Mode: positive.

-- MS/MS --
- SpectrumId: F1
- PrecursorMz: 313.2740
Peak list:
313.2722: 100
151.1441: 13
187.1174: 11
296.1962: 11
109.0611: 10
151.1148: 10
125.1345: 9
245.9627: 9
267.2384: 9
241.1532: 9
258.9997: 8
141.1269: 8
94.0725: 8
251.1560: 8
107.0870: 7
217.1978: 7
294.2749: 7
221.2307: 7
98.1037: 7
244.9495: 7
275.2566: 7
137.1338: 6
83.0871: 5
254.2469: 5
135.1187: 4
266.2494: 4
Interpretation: Ion formula probably C19H37O3+. A better scan would help confirm this. Eluted at 342 s.

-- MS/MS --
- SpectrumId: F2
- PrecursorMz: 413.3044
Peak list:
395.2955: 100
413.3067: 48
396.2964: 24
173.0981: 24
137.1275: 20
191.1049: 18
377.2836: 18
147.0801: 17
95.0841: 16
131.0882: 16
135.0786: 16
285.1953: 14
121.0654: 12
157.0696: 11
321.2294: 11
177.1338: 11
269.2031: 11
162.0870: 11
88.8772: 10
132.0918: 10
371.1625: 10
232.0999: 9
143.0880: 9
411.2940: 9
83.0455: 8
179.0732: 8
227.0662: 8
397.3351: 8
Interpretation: Composition C27H41O3+; not identified further. Eluted at 342 s.

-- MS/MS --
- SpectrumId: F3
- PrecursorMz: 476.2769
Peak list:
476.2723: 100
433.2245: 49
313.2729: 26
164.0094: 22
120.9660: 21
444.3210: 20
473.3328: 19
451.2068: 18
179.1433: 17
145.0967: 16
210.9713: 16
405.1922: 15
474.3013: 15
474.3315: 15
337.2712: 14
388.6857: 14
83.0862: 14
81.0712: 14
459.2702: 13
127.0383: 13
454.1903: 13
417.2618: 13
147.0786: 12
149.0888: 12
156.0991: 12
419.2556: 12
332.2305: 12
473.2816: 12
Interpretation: Ion formula probably C21H44NNaO7P+. A better scan would help confirm this. Eluted at 343 s.

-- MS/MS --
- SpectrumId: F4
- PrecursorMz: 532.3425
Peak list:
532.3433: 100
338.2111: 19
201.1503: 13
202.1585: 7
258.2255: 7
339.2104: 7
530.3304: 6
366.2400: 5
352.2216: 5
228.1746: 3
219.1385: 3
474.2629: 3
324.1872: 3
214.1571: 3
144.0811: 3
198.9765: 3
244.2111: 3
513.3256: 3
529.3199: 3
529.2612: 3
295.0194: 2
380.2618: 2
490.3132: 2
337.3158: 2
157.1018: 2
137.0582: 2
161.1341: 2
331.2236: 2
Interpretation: Small ions: 157.1018 C12H13+, 144.0811 C10H10N+. No confident formula. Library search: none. Eluted at 344 s.

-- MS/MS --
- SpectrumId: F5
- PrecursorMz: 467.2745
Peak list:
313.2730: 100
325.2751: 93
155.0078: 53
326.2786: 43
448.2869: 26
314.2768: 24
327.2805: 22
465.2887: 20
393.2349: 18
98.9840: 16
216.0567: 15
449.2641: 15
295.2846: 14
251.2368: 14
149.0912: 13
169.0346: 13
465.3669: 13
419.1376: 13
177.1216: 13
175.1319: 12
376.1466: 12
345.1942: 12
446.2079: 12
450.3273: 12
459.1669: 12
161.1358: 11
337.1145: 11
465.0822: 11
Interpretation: Ion formula probably C22H44O8P+. A better scan would help confirm this. Eluted at 347 s.

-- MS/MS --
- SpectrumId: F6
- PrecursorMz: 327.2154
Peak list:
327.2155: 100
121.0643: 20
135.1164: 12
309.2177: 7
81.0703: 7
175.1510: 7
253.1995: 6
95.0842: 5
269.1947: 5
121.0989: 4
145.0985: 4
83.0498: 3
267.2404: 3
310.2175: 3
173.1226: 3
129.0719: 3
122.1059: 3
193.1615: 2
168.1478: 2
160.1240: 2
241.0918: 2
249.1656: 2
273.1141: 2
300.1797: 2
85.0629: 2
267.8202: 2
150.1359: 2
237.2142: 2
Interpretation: Ion formula probably C18H31O5+. The call may need more than this one scan. Eluted at 352 s.

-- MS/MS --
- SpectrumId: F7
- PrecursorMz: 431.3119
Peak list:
413.3023: 100 C22H41N2O5+
326.2668: 81
145.0614: 51 C5H9N2O3+
106.0507: 51 C3H8NO3+
327.2714: 30
298.2710: 19
414.3069: 16
331.2293: 15
355.2274: 14
163.0675: 11
373.2320: 11 C18H33N2O6+
280.2693: 9
429.2615: 9
224.2009: 9 C14H26NO+
361.3442: 8
414.2676: 7
158.1033: 7
116.0338: 7 C4H6NO3+
269.1918: 7 C19H25O+
334.2448: 7
347.7367: 7
384.3000: 7
429.7824: 7
129.1275: 6 C8H17O+
135.1158: 6
140.9969: 6
179.1406: 6
269.2587: 6 C16H33N2O+
Interpretation: Ion formula probably C22H43N2O6+. A better scan would help confirm this. Eluted at 353 s.

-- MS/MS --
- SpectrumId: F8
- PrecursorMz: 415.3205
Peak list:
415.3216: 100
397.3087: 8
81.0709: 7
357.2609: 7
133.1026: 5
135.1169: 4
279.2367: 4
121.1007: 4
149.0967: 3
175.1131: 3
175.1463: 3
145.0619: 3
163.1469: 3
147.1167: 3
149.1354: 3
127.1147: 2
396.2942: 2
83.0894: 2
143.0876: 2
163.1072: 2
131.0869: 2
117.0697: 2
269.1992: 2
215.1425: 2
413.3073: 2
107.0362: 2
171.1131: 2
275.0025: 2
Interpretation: Composition C27H43O3+; not identified further. Eluted at 353 s.

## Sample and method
Organism: Homo sapiens
Acquired on: maXis impact HD
Preparation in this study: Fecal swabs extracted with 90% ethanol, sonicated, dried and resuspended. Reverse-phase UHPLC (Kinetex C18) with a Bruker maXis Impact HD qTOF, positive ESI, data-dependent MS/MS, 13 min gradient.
Extract: 90% ethanol-water
Method: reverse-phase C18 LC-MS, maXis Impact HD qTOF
Material: stool (fecal swab)
Dataset: American Gut Phase 1 - Metabolomics
